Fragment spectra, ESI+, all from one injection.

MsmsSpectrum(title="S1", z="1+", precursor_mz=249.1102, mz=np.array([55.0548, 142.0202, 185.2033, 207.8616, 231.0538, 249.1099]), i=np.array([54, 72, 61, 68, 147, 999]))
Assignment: Ion formula probably C12H18NaO4+. Observed at 2.6 min.

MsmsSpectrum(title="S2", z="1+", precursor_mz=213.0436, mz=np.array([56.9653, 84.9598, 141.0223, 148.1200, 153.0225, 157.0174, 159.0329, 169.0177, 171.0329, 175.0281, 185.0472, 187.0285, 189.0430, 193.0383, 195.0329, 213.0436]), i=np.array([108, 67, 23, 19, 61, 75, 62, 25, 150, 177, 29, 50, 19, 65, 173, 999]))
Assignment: Reads as calcium adduct ion (CaC8H13O4+). Confidence 0.94. Observed at 2.6 min.

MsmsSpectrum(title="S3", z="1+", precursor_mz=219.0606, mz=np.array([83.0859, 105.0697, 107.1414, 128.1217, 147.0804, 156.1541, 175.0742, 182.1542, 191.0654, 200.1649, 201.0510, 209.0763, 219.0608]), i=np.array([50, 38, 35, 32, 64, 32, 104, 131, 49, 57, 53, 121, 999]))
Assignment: Losses from the precursor: H2O to 201.0510, CO to 191.0654. Observed at 2.6 min.

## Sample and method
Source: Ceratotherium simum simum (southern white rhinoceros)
MS platform: Q Exactive
Preparation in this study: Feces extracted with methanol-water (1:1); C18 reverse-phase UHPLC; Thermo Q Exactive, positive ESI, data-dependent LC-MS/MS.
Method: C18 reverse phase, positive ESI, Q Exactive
Extract: methanol-water (1:1)
Sex: female
Material: feces
Setting: zoo
Health: healthy
Latitude and longitude as deposited: 32.88 N, 117.23 W
Study: SD Zoo - Rhino fecal samples 2019
